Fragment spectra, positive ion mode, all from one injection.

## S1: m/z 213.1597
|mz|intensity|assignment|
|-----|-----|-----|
|55.0550|29.5|C4H7+|
|57.0706|15.8|C4H9+|
|61.0110|19.5||
|67.0548|15.6|C5H7+|
|69.0705|34.0|C5H9+|
|70.0657|14.0|C4H8N+|
|71.0862|5.4|C5H11+|
|75.0267|3.4||
|79.0214|3.4||
|81.0704|14.4|C6H9+|
|83.0495|3.6||
|83.0861|22.1|C6H11+|
|85.1016|3.2||
|88.0762|100.0|C4H10NO+|
|93.0702|5.9|C7H9+|
|95.0858|20.3|C7H11+|
|97.0652|5.2|C6H9O+|
|97.1015|13.4|C7H13+|
|107.0855|3.4||
|109.1012|12.0|C8H13+|
|111.1171|4.1|C8H15+|
|114.0550|12.1|C5H8NO2+ (C6H13N lost)|
|129.0703|10.3||
|163.8685|3.3||
|172.0967|13.3||
|173.1343|4.4||
|191.1464|9.8||
|213.1600|30.8|precursor|
Call: Ion C11H21N2O2+, likely [M+H]+ of C11H20N2O2; structure open. (p = 0.72). Elutes at 11 s.

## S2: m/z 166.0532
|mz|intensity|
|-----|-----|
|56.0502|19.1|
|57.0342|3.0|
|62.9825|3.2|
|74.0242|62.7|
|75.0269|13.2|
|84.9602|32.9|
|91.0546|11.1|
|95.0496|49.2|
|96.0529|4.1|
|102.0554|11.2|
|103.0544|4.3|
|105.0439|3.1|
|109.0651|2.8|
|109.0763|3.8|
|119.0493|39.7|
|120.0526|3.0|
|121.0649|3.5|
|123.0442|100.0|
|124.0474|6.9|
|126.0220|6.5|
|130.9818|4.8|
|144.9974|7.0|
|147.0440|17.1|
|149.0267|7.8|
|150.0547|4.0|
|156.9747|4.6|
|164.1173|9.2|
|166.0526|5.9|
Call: Likely Methionine sulfoxide, C[S+]([O-])CCC(N)C(=O)O (C5H11NO3S, [M+H]+). Much of the strong signal is not assigned to this ion. Elutes at 17 s.

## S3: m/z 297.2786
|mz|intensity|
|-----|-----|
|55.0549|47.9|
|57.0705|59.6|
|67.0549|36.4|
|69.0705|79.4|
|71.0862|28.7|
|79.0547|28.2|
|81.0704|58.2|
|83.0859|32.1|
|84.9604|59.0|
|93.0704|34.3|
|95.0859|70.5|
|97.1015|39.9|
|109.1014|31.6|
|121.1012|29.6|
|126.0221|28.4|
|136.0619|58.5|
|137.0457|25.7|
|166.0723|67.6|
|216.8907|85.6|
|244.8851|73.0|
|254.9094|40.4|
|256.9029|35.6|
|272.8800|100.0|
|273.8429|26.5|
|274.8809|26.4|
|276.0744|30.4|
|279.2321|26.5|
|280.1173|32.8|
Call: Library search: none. No confident formula. Low-mass fragments fit 109.1014 C8H13+, 97.1015 C7H13+, 95.0859 C7H11+, 93.0704 C7H9+, 83.0859 C6H11+, 81.0704 C6H9+, 79.0547 C6H7+, 71.0862 C5H11+, 69.0705 C5H9+, 67.0549 C5H7+, 57.0705 C4H9+, 55.0549 C4H7+. Elutes at 46 s.

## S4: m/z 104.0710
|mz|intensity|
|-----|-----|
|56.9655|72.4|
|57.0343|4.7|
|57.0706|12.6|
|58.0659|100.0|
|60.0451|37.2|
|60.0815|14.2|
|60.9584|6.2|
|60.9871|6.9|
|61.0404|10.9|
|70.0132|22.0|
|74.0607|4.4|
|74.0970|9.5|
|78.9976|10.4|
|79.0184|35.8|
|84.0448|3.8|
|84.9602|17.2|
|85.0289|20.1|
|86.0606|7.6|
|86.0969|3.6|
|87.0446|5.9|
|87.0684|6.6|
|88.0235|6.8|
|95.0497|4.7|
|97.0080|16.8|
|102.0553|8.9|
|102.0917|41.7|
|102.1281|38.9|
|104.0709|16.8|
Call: Ion formula probably C4H10NO2+. Much of the strong signal is not assigned to this ion. Elutes at 56 s.

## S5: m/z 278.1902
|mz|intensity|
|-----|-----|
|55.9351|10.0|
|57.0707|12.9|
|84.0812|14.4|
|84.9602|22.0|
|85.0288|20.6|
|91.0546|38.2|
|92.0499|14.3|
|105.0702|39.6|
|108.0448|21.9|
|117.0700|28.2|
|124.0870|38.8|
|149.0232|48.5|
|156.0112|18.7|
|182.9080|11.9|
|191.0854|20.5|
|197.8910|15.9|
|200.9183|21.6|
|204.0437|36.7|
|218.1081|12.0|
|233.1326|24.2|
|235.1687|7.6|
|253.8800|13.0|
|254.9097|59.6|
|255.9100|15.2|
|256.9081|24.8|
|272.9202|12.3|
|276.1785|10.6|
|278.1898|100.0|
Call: Composition C20H24N+; not identified further. Much of the strong signal is not assigned to this ion. Elutes at 63 s.

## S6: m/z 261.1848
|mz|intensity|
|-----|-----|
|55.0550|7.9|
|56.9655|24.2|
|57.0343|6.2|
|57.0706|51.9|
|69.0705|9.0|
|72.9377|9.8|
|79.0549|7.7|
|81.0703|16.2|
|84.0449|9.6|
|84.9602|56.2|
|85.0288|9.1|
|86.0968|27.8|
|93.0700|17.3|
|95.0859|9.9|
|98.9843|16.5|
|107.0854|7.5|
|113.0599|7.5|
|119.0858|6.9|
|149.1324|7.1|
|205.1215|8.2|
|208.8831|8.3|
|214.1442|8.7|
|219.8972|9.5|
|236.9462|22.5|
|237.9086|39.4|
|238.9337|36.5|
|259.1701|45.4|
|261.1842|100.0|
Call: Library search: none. No confident formula. Low-mass fragments fit 149.1324 C11H17+, 119.0858 C9H11+, 113.0599 C6H9O2+, 107.0854 C8H11+, 95.0859 C7H11+, 93.0700 C7H9+, 86.0968 C5H12N+, 85.0288 C4H5O2+, 81.0703 C6H9+, 79.0549 C6H7+, 69.0705 C5H9+, 57.0706 C4H9+, 57.0343 C3H5O+, 55.0550 C4H7+. Commonly read as 86.0968 (leucine or isoleucine immonium), though other structures fit. Elutes at 65 s.

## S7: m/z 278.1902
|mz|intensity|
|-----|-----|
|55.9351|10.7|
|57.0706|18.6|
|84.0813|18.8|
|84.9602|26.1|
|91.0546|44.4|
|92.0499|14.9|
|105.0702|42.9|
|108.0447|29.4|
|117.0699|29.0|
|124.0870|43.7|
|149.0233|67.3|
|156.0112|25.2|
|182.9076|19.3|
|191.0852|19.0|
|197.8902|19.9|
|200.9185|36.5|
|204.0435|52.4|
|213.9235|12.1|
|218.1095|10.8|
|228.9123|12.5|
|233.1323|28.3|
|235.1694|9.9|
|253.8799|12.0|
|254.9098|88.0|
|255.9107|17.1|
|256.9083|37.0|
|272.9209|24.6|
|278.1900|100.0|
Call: Composition C20H24N+; not identified further. Much of the strong signal is not assigned to this ion. Elutes at 118 s.

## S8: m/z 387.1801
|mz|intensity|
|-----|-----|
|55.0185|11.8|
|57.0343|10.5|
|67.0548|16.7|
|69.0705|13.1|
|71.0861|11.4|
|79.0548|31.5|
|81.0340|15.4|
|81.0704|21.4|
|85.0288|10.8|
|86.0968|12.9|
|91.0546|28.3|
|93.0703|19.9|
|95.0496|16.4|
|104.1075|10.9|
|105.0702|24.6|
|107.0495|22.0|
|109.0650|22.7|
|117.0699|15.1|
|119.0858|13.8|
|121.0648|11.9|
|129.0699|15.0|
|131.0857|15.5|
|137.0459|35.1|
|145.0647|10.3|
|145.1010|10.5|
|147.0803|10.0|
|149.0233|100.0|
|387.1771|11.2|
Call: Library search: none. No confident formula. Low-mass fragments fit 145.1010 C11H13+, 131.0857 C10H11+, 129.0699 C10H9+, 119.0858 C9H11+, 117.0699 C9H9+, 109.0650 C7H9O+, 107.0495 C7H7O+, 105.0702 C8H9+, 104.1075 C5H14NO+, 95.0496 C6H7O+, 93.0703 C7H9+, 91.0546 C7H7+, 86.0968 C5H12N+, 85.0288 C4H5O2+, 81.0704 C6H9+, 81.0340 C5H5O+, 79.0548 C6H7+, 71.0861 C5H11+, 69.0705 C5H9+, 67.0548 C5H7+, 57.0343 C3H5O+, 55.0185 C3H3O+. Commonly read as 91.0546 (benzyl or tropylium), though other structures fit. Elutes at 147 s.

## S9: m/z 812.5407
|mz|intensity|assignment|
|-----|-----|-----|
|57.0706|4.0|C4H9+|
|60.0815|7.5|C3H10N+|
|67.0549|5.2|C5H7+|
|69.0705|2.3||
|71.0735|6.1||
|71.0861|3.0||
|79.0547|4.4|C6H7+|
|81.0704|4.6|C6H9+|
|86.0969|50.2|C5H12N+|
|91.0546|4.0|C7H7+|
|93.0703|3.0||
|95.0859|3.8||
|98.9845|4.8|H4O4P+|
|104.1073|4.5|C5H14NO+|
|105.0702|2.7||
|107.0495|1.7||
|109.1012|1.9||
|117.0700|1.8||
|124.9999|24.1|C2H6O4P+|
|146.9817|5.0||
|184.0733|100.0|C5H15NO4P+|
|185.0769|4.3||
|313.2728|2.6||
|629.4746|6.2||
|630.4790|2.4||
|753.4670|6.6||
|754.4698|2.6||
|812.5376|3.3|precursor|
Call: Ion C44H79NO10P+, likely [M+H]+ of C44H78NO10P; structure open. Likely class: Glycerophospholipids. (p = 0.72). Elutes at 194 s.

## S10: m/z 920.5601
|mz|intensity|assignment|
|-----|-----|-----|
|67.0548|3.5||
|71.0735|14.4||
|71.0861|3.0||
|79.0549|3.7||
|81.0704|4.2|C6H9+|
|86.0969|86.4|C5H12N+|
|87.1002|5.2||
|91.0546|4.5|C7H7+|
|95.0861|3.4||
|98.9845|5.7||
|104.1073|7.8|C5H14NO+|
|105.0702|3.3||
|124.9999|24.7||
|146.9816|10.6|C2H5NaO4P+|
|184.0733|100.0||
|185.0769|9.3||
|341.3048|3.0||
|735.4786|3.1||
|736.4852|3.5||
|737.4957|17.9||
|738.4986|7.3||
|739.5087|5.6||
|859.4739|4.5||
|860.4741|5.5||
|861.4865|29.3||
|862.4904|12.4||
|863.5005|8.5||
|920.5601|15.1|precursor|
Call: Ion formula probably C48H84NNaO12P+. Likely class: Glycerophospholipids. (p = 0.75). Elutes at 196 s.

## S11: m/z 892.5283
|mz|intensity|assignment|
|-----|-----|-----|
|67.0550|1.9||
|71.0735|7.7||
|71.0861|1.8||
|79.0548|1.6||
|81.0704|2.6||
|86.0969|52.2|C5H12N+|
|87.1002|2.5||
|91.0547|2.0||
|93.0702|1.2||
|95.0859|1.8||
|98.9845|3.7||
|104.1073|4.6|C5H14NO+|
|105.0702|1.4||
|124.9999|23.2||
|146.9817|7.1|C2H5NaO4P+|
|184.0733|100.0||
|185.0769|5.6||
|186.0774|1.4||
|341.3051|1.2||
|649.4442|2.1||
|709.4641|5.2||
|710.4686|1.6||
|711.4772|1.7||
|832.4475|1.2||
|833.4574|7.5|C43H71NaO12P+ (C3H9N lost)|
|834.4643|3.2||
|835.4680|2.3||
|892.5345|3.8|precursor|
Call: Ion formula probably C46H80NNaO12P+. This ion alone may not settle the call. (p = 0.68). Elutes at 198 s.

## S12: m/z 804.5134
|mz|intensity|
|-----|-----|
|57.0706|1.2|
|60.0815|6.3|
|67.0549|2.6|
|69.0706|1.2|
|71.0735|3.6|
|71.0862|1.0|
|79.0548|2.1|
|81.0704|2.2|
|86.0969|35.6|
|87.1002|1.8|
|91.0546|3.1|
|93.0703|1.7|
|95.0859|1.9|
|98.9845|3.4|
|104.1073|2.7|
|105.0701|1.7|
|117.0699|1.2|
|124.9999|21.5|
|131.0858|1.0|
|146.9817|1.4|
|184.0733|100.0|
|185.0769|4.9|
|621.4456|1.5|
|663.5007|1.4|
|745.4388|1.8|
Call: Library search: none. No confident formula. Low-mass fragments fit 86.0969 C5H12N+, 60.0815 C3H10N+. Elutes at 203 s.

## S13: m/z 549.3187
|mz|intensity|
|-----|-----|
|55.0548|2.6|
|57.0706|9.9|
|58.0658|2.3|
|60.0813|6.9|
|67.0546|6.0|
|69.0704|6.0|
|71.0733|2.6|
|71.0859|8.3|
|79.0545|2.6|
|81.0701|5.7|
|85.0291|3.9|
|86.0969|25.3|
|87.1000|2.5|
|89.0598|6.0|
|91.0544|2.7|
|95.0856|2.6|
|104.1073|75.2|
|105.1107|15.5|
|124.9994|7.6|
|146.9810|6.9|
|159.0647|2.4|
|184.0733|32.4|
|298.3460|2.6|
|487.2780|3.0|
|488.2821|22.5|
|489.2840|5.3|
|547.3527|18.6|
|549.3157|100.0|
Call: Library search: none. No confident formula. Low-mass fragments fit 104.1073 C5H14NO+, 89.0598 C4H9O2+, 86.0969 C5H12N+, 85.0291 C4H5O2+, 81.0701 C6H9+, 71.0859 C5H11+, 69.0704 C5H9+, 67.0546 C5H7+, 60.0813 C3H10N+, 57.0706 C4H9+. Commonly read as 104.1073 (choline), though other structures fit. Elutes at 206 s.

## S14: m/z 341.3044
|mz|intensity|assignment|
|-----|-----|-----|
|55.0550|43.0|C4H7+|
|56.0584|12.6||
|57.0706|85.1|C4H9+|
|58.0739|11.6||
|67.0548|21.5|C5H7+|
|69.0705|65.5|C5H9+|
|70.0738|16.9||
|71.0861|52.0|C5H11+|
|81.0703|38.9|C6H9+|
|83.0860|51.3|C6H11+|
|84.0891|15.4||
|85.1016|19.7|C6H13+|
|93.0702|18.6|C7H9+|
|95.0859|37.6|C7H11+|
|97.0651|12.9|C6H9O+|
|97.1015|34.8|C7H13+|
|98.1048|14.7||
|100.0761|13.7||
|109.1013|19.4|C8H13+|
|111.1169|13.4|C8H15+|
|114.0914|11.5||
|121.1011|12.1|C9H13+|
|135.1165|14.0|C10H15+|
|136.1205|11.8||
|304.3077|22.2||
|322.3183|33.7||
|339.3445|100.0||
|341.3051|99.2|precursor|
Call: Composition C21H41O3+; not identified further. (p = 0.99). Elutes at 206 s.

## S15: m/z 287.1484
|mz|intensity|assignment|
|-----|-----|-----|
|55.0552|1.1||
|57.0707|6.8|C4H9+|
|58.0658|2.8||
|59.0500|1.1||
|67.0549|1.6||
|69.0342|14.2|C4H5O+|
|69.0705|1.7||
|70.0656|1.5||
|71.0862|1.6||
|81.0704|1.5||
|88.0761|4.9||
|106.0865|3.4||
|109.1014|1.0||
|113.0599|100.0|C6H9O2+|
|114.0632|5.8||
|118.9674|1.0||
|119.0860|1.1||
|166.0981|1.0||
|197.1148|1.4||
|215.1244|1.1||
|235.8955|1.3||
|243.1206|3.2||
|245.8797|1.0||
|263.8891|1.0||
|285.2973|11.4||
|287.1457|2.7||
Call: Tentatively C=C(C)C(=O)OCCOCCOCCOC(=O)C(=C)C or a related isomer (C14H22O6, [M+H]+). (p = 0.51). Elutes at 207 s.
Chance of each structure for C14H22O6 [M+H]+: C=C(C)C(=O)OCCOCCOCCOC(=O)C(=C)C 39%; none of these 61%

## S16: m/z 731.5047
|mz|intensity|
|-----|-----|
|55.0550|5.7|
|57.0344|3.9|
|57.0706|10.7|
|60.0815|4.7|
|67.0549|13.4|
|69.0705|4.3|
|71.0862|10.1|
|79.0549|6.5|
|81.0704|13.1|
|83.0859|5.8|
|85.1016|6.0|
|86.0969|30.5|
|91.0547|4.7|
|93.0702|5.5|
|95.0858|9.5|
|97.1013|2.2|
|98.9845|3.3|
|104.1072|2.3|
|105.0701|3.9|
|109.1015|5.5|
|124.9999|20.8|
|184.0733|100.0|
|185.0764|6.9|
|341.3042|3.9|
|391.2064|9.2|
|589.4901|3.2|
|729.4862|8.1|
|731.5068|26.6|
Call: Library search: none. No confident formula. Low-mass fragments fit 109.1015 C8H13+, 95.0858 C7H11+, 93.0702 C7H9+, 86.0969 C5H12N+, 85.1016 C6H13+, 83.0859 C6H11+, 81.0704 C6H9+, 79.0549 C6H7+, 71.0862 C5H11+, 67.0549 C5H7+, 57.0706 C4H9+, 55.0550 C4H7+. Elutes at 213 s.

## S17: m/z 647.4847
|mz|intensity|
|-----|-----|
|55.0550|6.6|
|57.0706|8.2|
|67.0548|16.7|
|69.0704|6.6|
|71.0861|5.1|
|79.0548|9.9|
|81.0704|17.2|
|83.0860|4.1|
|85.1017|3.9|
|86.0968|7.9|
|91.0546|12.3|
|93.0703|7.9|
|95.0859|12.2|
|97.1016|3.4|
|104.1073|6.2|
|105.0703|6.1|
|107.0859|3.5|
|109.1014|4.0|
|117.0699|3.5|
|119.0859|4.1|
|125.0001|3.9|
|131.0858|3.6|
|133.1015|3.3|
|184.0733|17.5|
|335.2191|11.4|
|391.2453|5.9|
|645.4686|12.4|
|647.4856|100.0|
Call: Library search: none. No confident formula. Low-mass fragments fit 133.1015 C10H13+, 131.0858 C10H11+, 119.0859 C9H11+, 117.0699 C9H9+, 109.1014 C8H13+, 107.0859 C8H11+, 105.0703 C8H9+, 104.1073 C5H14NO+, 97.1016 C7H13+, 95.0859 C7H11+, 93.0703 C7H9+, 91.0546 C7H7+, 86.0968 C5H12N+, 85.1017 C6H13+, 83.0860 C6H11+, 81.0704 C6H9+, 79.0548 C6H7+, 71.0861 C5H11+, 69.0704 C5H9+, 67.0548 C5H7+, 57.0706 C4H9+, 55.0550 C4H7+. Commonly read as 104.1073 (choline), 91.0546 (benzyl or tropylium), though other structures fit. Elutes at 217 s.

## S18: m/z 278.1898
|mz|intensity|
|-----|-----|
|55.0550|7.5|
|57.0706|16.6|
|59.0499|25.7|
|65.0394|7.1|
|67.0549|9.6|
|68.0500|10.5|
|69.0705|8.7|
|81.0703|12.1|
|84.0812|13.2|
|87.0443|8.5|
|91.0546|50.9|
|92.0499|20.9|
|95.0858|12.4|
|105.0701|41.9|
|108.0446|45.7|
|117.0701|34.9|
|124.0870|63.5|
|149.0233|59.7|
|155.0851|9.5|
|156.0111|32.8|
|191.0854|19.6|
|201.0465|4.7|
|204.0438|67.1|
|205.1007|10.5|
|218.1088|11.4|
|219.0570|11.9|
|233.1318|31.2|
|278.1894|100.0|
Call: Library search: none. No confident formula. Neutral losses: C2H7N to 233.1318. Low-mass fragments fit 117.0701 C9H9+, 105.0701 C8H9+, 95.0858 C7H11+, 92.0499 C6H6N+, 91.0546 C7H7+, 87.0443 C4H7O2+, 84.0812 C5H10N+, 81.0703 C6H9+, 69.0705 C5H9+, 68.0500 C4H6N+, 67.0549 C5H7+, 65.0394 C5H5+, 59.0499 C3H7O+, 57.0706 C4H9+, 55.0550 C4H7+. Commonly read as 91.0546 (benzyl or tropylium), 84.0812 (lysine or pipecolate immonium), though other structures fit. Elutes at 217 s.

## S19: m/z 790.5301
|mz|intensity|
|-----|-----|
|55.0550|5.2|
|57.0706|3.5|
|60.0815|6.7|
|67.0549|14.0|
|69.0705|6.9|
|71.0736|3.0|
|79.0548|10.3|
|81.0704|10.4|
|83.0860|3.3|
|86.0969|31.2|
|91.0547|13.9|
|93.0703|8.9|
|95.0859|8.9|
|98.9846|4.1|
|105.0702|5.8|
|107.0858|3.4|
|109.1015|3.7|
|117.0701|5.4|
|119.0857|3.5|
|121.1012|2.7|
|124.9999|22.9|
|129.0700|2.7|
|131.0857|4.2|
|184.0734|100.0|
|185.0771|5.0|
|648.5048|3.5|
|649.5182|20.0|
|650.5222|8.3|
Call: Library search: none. No confident formula. Low-mass fragments fit 117.0701 C9H9+, 105.0702 C8H9+, 95.0859 C7H11+, 93.0703 C7H9+, 91.0547 C7H7+, 86.0969 C5H12N+, 81.0704 C6H9+, 79.0548 C6H7+, 69.0705 C5H9+, 67.0549 C5H7+, 60.0815 C3H10N+, 55.0550 C4H7+. Elutes at 223 s.

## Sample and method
MS platform: Q Exactive
Method: C8 column, positive mode, Q Exactive
Run type: pooled QC
Project: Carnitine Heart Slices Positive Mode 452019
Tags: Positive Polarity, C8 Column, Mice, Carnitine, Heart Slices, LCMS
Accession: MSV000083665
